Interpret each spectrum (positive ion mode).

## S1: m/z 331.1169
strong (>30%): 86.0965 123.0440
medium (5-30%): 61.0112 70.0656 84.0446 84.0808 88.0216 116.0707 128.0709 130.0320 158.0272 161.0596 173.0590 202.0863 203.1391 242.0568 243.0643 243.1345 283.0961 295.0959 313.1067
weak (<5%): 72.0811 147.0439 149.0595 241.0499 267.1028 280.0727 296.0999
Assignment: Mass differences fit 2 H2O to 295.0959. By mass alone: 128.0709 C6H10NO2+, 116.0707 C5H10NO2+, 86.0965 C5H12N+, 84.0808 C5H10N+, 84.0446 C4H6NO+, 70.0656 C4H8N+. Eluted at 1.0 min.

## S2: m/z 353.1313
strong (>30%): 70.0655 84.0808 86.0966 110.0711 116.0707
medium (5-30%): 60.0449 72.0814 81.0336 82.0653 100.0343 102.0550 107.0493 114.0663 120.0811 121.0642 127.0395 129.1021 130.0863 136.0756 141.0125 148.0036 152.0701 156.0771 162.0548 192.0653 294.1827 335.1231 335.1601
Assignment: Best ion formula, uncertain: C14H22N2NaO7+. This ion alone may not settle the call. Confidence 0.79. Eluted at 1.0 min.
Peaks:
- m/z 335.1231 C14H20N2NaO6+ loss of H2O
- m/z 192.0653 C10H10NO3+ loss of C4H12NNaO4
- m/z 162.0548 C9H8NO2+ loss of C5H14NNaO5
- m/z 152.0701 C8H10NO2+
- m/z 136.0756 C8H10NO+
- m/z 130.0863 C6H12NO2+
- m/z 129.1021 C6H13N2O+
- m/z 127.0395 C6H7O3+
- m/z 121.0642 C8H9O+
- m/z 120.0811 C8H10N+
- m/z 116.0707 C5H10NO2+
- m/z 107.0493 C7H7O+
- m/z 102.0550 C4H8NO2+
- m/z 86.0966 C5H12N+
- m/z 84.0808 C5H10N+
- m/z 82.0653 C5H8N+
- m/z 81.0336 C5H5O+
- m/z 72.0814 C4H10N+
- m/z 70.0655 C4H8N+
- m/z 60.0449 C2H6NO+

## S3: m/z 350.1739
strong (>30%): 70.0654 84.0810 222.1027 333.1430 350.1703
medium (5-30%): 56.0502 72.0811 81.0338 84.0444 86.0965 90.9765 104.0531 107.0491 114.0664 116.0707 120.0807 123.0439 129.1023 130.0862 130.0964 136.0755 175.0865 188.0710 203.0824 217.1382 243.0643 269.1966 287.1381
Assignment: By mass alone: 129.1023 C6H13N2O+, 120.0807 C8H10N+, 116.0707 C5H10NO2+, 86.0965 C5H12N+, 84.0810 C5H10N+, 84.0444 C4H6NO+, 81.0338 C5H5O+, 72.0811 C4H10N+, 70.0654 C4H8N+, 56.0502 C3H6N+. Eluted at 0.9 min.

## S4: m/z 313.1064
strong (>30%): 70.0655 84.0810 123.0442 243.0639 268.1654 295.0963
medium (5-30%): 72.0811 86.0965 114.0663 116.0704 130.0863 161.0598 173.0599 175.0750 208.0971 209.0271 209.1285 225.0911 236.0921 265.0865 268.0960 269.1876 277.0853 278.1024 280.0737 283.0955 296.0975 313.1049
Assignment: Mass differences fit H2O to 295.0963, CH2O to 283.0955, 2 H2O to 277.0853. By mass alone: 130.0863 C6H12NO2+, 123.0442 C7H7O2+, 116.0704 C5H10NO2+, 86.0965 C5H12N+, 84.0810 C5H10N+, 72.0811 C4H10N+, 70.0655 C4H8N+. Tentative formulas, best first: C13H18ClN4O3+ 0.17. Eluted at 1.0 min.

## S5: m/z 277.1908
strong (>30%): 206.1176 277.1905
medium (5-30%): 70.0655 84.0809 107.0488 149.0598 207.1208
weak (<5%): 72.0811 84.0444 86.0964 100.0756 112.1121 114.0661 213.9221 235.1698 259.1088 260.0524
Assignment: Best ion formula, uncertain: C16H25N2O2+. Confidence 0.66. Eluted at 0.9 min.
Peaks:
- m/z 277.1905 precursor
- m/z 206.1176 C12H16NO2+ loss of C4H9N
- m/z 149.0598 C9H9O2+ loss of C7H16N2
- m/z 107.0488 C7H7O+ loss of C9H18N2O
- m/z 86.0964 C5H12N+ loss of C11H13NO2
- m/z 84.0809 C5H10N+ loss of C11H15NO2
- m/z 70.0655 C4H8N+

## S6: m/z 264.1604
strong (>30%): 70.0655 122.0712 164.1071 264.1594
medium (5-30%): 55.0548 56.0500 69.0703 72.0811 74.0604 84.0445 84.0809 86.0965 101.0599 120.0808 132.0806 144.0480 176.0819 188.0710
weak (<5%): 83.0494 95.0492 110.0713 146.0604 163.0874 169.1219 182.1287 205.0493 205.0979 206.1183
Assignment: Composition C15H22NO3+; not identified further. Confidence 0.93. Eluted at 0.9 min.
Peaks:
- m/z 264.1594 precursor
- m/z 206.1183 C12H16NO2+ loss of C3H6O
- m/z 169.1219 C10H17O2+ loss of C5H5NO
- m/z 164.1071 C10H14NO+ loss of C5H8O2
- m/z 146.0604 C9H8NO+ loss of C6H14O2
- m/z 132.0806 C9H10N+ loss of C6H12O3
- m/z 120.0808 C8H10N+ loss of C7H12O3
- m/z 101.0599 C5H9O2+ loss of C10H13NO
- m/z 95.0492 C6H7O+ loss of C9H15NO2
- m/z 86.0965 C5H12N+ loss of C10H10O3
- m/z 84.0809 C5H10N+ loss of C10H12O3
- m/z 84.0445 C4H6NO+ loss of C11H16O2
- m/z 83.0494 C5H7O+ loss of C10H15NO2
- m/z 74.0604 C3H8NO+ loss of C12H14O2
- m/z 72.0811 C4H10N+ loss of C11H12O3
- m/z 70.0655 C4H8N+ loss of C11H14O3
- m/z 69.0703 C5H9+ loss of C10H13NO3
- m/z 56.0500 C3H6N+
- m/z 55.0548 C4H7+

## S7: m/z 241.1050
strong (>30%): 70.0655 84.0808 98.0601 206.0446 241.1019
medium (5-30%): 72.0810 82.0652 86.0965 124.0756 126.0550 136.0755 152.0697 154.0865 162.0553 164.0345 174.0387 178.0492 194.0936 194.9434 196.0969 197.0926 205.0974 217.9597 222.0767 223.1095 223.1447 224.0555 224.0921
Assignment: By mass alone: 98.0601 C5H8NO+, 86.0965 C5H12N+, 84.0808 C5H10N+, 82.0652 C5H8N+, 72.0810 C4H10N+, 70.0655 C4H8N+. Eluted at 0.9 min.

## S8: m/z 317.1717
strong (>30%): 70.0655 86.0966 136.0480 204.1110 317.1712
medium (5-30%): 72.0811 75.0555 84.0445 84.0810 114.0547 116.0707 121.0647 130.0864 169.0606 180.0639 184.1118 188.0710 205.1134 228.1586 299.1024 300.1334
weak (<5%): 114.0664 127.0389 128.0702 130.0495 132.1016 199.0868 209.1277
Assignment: Best ion formula, uncertain: C14H25N2O6+. Confidence 0.50. Eluted at 1.0 min.
Peaks:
- m/z 317.1712 precursor
- m/z 228.1586 C12H22NO3+ loss of C2H3NO3
- m/z 209.1277 C11H17N2O2+ loss of C3H8O4
- m/z 199.0868 C12H11N2O+ loss of C2H14O5
- m/z 188.0710 C11H10NO2+ loss of C3H15NO4
- m/z 184.1118 C13H14N+ loss of CH11NO6
- m/z 169.0606 C7H9N2O3+ loss of C7H16O3
- m/z 132.1016 C6H14NO2+ loss of C8H11NO4
- m/z 130.0864 C6H12NO2+ loss of C8H13NO4
- m/z 130.0495 C5H8NO3+ loss of C9H17NO3
- m/z 128.0702 C6H10NO2+ loss of C8H15NO4
- m/z 127.0389 C6H7O3+ loss of C8H18N2O3
- m/z 121.0647 C8H9O+ loss of C6H16N2O5
- m/z 116.0707 C5H10NO2+
- m/z 114.0547 C5H8NO2+
- m/z 86.0966 C5H12N+
- m/z 84.0810 C5H10N+
- m/z 84.0445 C4H6NO+
- m/z 75.0555 C2H7N2O+
- m/z 72.0811 C4H10N+
- m/z 70.0655 C4H8N+

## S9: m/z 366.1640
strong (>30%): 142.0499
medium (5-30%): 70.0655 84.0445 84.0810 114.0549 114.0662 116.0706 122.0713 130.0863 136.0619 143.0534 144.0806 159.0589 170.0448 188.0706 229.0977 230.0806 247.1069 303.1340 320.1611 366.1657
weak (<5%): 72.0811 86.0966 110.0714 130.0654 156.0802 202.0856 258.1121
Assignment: Best ion formula, uncertain: C15H25N3NaO6+. This ion alone may not settle the call. Confidence 0.84. Eluted at 1.0 min.
Peaks:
- m/z 366.1657 precursor
- m/z 247.1069 C13H15N2O3+ loss of C2H10NNaO3
- m/z 230.0806 C13H12NO3+ loss of C2H13N2NaO3
- m/z 229.0977 C13H13N2O2+ loss of C2H12NNaO4
- m/z 202.0856 C12H12NO2+ loss of C3H13N2NaO4
- m/z 188.0706 C11H10NO2+ loss of C4H15N2NaO4
- m/z 170.0448 C7H8NO4+ loss of C8H17N2NaO2
- m/z 144.0806 C10H10N+
- m/z 142.0499 C6H8NO3+
- m/z 130.0863 C6H12NO2+
- m/z 122.0713 C6H8N3+
- m/z 116.0706 C5H10NO2+
- m/z 114.0662 C4H8N3O+
- m/z 114.0549 C5H8NO2+
- m/z 84.0810 C5H10N+
- m/z 84.0445 C4H6NO+
- m/z 72.0811 C4H10N+
- m/z 70.0655 C4H8N+

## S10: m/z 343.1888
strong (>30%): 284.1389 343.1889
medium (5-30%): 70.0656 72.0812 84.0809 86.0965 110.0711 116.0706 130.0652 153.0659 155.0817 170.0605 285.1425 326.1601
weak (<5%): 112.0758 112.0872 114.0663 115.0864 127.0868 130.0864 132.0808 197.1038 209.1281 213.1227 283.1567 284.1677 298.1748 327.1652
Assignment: Tentatively NC(N)=NCCCC1NC(=O)C(Cc2c[nH]c3ccccc23)NC1=O or a related isomer (C17H22N6O2, [M+H]+). Likely class: Indoles and derivatives. Confidence 0.52. Eluted at 1.0 min.
Ranked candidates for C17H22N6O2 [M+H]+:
- NC(N)=NCCCC1NC(=O)C(Cc2c[nH]c3ccccc23)NC1=O 52%
- other 48%
Peaks:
- m/z 343.1889 precursor
- m/z 326.1601 C17H20N5O2+ loss of NH3
- m/z 284.1389 C16H18N3O2+ loss of CH5N3
- m/z 283.1567 C16H19N4O+ loss of CH4N2O
- m/z 209.1281 C11H17N2O2+ loss of C6H6N4
- m/z 170.0605 C11H8NO+ loss of C6H15N5O
- m/z 155.0817 C7H11N2O2+ loss of C10H12N4
- m/z 153.0659 C7H9N2O2+ loss of C10H14N4
- m/z 132.0808 C9H10N+
- m/z 130.0864 C6H12NO2+
- m/z 130.0652 C9H8N+
- m/z 116.0706 C5H10NO2+
- m/z 115.0864 C5H11N2O+
- m/z 114.0663 C4H8N3O+
- m/z 112.0872 C5H10N3+
- m/z 112.0758 C6H10NO+
- m/z 110.0711 C5H8N3+
- m/z 86.0965 C5H12N+
- m/z 84.0809 C5H10N+
- m/z 72.0812 C4H10N+
- m/z 70.0656 C4H8N+

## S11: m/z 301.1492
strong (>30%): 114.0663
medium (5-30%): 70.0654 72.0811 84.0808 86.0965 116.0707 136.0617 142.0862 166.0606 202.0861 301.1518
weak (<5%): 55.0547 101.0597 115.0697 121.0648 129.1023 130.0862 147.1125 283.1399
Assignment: Likely formula C12H20N4O5 ([M+H]+, ion C12H21N4O5+). Confidence 0.84. Eluted at 1.0 min.
Peaks:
- m/z 301.1518 precursor
- m/z 166.0606 C7H8N3O2+ loss of C5H13NO3
- m/z 142.0862 C7H12NO2+ loss of C5H9N3O3
- m/z 129.1023 C6H13N2O+ loss of C6H8N2O4
- m/z 114.0663 C4H8N3O+ loss of C8H13NO4
- m/z 101.0597 C5H9O2+
- m/z 86.0965 C5H12N+
- m/z 84.0808 C5H10N+
- m/z 72.0811 C4H10N+
- m/z 70.0654 C4H8N+

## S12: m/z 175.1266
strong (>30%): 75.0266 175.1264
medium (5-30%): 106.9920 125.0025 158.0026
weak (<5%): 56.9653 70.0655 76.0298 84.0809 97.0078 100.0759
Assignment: Likely formula C8H18N2S ([M+H]+, ion C8H19N2S+). Confidence 0.73. Eluted at 1.0 min.
Ranked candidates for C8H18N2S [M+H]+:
- N-(2-methylsulfanylethyl)piperidin-4-amine, CSCCNC1CCNCC1 39%
- other 61%
Peaks:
- m/z 175.1264 precursor
- m/z 84.0809 C5H10N+ loss of C3H9NS
- m/z 75.0266 C3H7S+ loss of C5H12N2

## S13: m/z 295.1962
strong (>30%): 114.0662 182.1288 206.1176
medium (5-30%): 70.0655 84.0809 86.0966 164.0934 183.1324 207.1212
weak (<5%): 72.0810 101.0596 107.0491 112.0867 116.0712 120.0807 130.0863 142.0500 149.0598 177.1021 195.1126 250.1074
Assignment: By mass alone: 86.0966 C5H12N+, 84.0809 C5H10N+, 70.0655 C4H8N+. Eluted at 1.0 min.

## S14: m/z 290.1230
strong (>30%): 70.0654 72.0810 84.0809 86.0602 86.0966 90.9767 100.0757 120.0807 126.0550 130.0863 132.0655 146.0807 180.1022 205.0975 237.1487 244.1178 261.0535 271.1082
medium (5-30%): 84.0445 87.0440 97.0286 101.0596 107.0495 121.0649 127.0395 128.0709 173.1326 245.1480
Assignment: Likely formula C12H19NO7 ([M+H]+, ion C12H20NO7+). This scan alone may not settle the call. Confidence 0.75. Eluted at 0.9 min.
Peaks:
- m/z 244.1178 C11H18NO5+ loss of CH2O2
- m/z 180.1022 C10H14NO2+ loss of C2H6O5
- m/z 146.0807 C6H12NO3+ loss of C6H8O4
- m/z 132.0655 C5H10NO3+ loss of C7H10O4
- m/z 130.0863 C6H12NO2+ loss of C6H8O5
- m/z 128.0709 C6H10NO2+ loss of C6H10O5
- m/z 127.0395 C6H7O3+ loss of C6H13NO4
- m/z 126.0550 C6H8NO2+ loss of C6H12O5
- m/z 121.0649 C8H9O+ loss of C4H11NO6
- m/z 120.0807 C8H10N+ loss of C4H10O7
- m/z 107.0495 C7H7O+ loss of C5H13NO6
- m/z 101.0596 C5H9O2+ loss of C7H11NO5
- m/z 100.0757 C5H10NO+ loss of C7H10O6
- m/z 97.0286 C5H5O2+ loss of C7H15NO5
- m/z 87.0440 C4H7O2+
- m/z 86.0966 C5H12N+
- m/z 86.0602 C4H8NO+
- m/z 84.0809 C5H10N+
- m/z 84.0445 C4H6NO+
- m/z 72.0810 C4H10N+
- m/z 70.0654 C4H8N+

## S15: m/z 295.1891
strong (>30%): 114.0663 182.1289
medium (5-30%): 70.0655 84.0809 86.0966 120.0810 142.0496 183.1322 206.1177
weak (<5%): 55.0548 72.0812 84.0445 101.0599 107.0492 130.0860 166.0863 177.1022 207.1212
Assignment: By mass alone: 120.0810 C8H10N+, 86.0966 C5H12N+, 84.0809 C5H10N+, 70.0655 C4H8N+. Eluted at 1.0 min.

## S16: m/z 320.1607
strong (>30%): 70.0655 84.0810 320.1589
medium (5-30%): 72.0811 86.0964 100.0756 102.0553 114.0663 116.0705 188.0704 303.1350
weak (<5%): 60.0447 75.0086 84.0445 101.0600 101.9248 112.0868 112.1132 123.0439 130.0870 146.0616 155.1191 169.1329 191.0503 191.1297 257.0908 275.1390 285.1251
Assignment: Best ion formula, uncertain: C16H22N3O4+. This scan alone may not settle the call. Confidence 0.68. Eluted at 1.0 min.
Peaks:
- m/z 320.1589 precursor
- m/z 303.1350 C16H19N2O4+ loss of NH3
- m/z 275.1390 C15H19N2O3+ loss of CH3NO
- m/z 257.0908 C14H13N2O3+ loss of C2H9NO
- m/z 191.1297 C12H17NO+•
- m/z 188.0704 C11H10NO2+ loss of C5H12N2O2
- m/z 169.1329 C9H17N2O+ loss of C7H5NO3
- m/z 130.0870 C6H12NO2+ loss of C10H10N2O2
- m/z 123.0439 C7H7O2+ loss of C9H15N3O2
- m/z 116.0705 C5H10NO2+
- m/z 114.0663 C4H8N3O+
- m/z 112.0868 C5H10N3+
- m/z 102.0553 C4H8NO2+
- m/z 101.0600 C5H9O2+
- m/z 100.0756 C5H10NO+
- m/z 86.0964 C5H12N+
- m/z 84.0810 C5H10N+
- m/z 84.0445 C4H6NO+
- m/z 75.0086 C2H3O3+
- m/z 72.0811 C4H10N+
- m/z 70.0655 C4H8N+
- m/z 60.0447 C2H6NO+

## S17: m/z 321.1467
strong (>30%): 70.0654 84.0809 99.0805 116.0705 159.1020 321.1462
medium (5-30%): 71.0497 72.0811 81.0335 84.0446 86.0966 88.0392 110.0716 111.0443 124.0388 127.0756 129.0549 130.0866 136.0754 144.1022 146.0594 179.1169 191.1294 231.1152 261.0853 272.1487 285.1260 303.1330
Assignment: Mass differences fit 2 H2O to 285.1260. By mass alone: 159.1020 C8H15O3+, 144.1022 C7H14NO2+, 130.0866 C6H12NO2+, 129.0549 C6H9O3+, 127.0756 C7H11O2+, 116.0705 C5H10NO2+, 111.0443 C6H7O2+, 99.0805 C6H11O+, 88.0392 C3H6NO2+, 86.0966 C5H12N+, 84.0809 C5H10N+, 84.0446 C4H6NO+, 81.0335 C5H5O+, 72.0811 C4H10N+, 71.0497 C4H7O+, 70.0654 C4H8N+. Tentative formulas, best first: C13H25N2O5S+ 0.32. Eluted at 0.9 min.

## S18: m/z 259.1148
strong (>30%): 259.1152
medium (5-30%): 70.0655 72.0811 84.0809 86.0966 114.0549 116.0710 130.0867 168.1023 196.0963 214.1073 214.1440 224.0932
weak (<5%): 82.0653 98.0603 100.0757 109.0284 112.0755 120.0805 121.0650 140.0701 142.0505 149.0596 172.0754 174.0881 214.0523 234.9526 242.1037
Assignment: By mass alone: 121.0650 C8H9O+, 120.0805 C8H10N+, 114.0549 C5H8NO2+, 86.0966 C5H12N+, 84.0809 C5H10N+, 82.0653 C5H8N+. Eluted at 1.0 min.

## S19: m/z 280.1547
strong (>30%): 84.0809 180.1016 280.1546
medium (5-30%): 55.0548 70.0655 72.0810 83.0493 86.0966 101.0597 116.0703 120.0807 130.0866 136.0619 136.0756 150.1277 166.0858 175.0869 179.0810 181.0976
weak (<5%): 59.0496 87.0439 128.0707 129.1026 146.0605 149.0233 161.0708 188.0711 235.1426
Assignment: Best ion formula, uncertain: C15H22NO4+. This scan alone may not settle the call. Confidence 0.71. Eluted at 1.0 min.
Peaks:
- m/z 280.1546 precursor
- m/z 180.1016 C10H14NO2+ loss of C5H8O2
- m/z 166.0858 C9H12NO2+ loss of C6H10O2
- m/z 150.1277 C10H16N+ loss of C5H6O4
- m/z 149.0233 C8H5O3+ loss of C7H17NO
- m/z 146.0605 C9H8NO+ loss of C6H14O3
- m/z 136.0756 C8H10NO+ loss of C7H12O3
- m/z 130.0866 C6H12NO2+ loss of C9H10O2
- m/z 128.0707 C6H10NO2+ loss of C9H12O2
- m/z 120.0807 C8H10N+ loss of C7H12O4
- m/z 116.0703 C5H10NO2+ loss of C10H12O2
- m/z 101.0597 C5H9O2+ loss of C10H13NO2
- m/z 87.0439 C4H7O2+ loss of C11H15NO2
- m/z 86.0966 C5H12N+ loss of C10H10O4
- m/z 84.0809 C5H10N+ loss of C10H12O4
- m/z 83.0493 C5H7O+ loss of C10H15NO3
- m/z 72.0810 C4H10N+
- m/z 70.0655 C4H8N+
- m/z 59.0496 C3H7O+
- m/z 55.0548 C4H7+

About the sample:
Species: Mus musculus
Acquired on: Q Exactive
Preparation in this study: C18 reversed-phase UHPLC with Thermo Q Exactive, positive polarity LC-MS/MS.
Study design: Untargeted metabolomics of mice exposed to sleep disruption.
Run details: strain: C57BL/6N; method: C18 reversed-phase UHPLC, positive mode, Q Exactive; treatment: sleep disruption (group not specified)
Data set: ONR MouseStudy
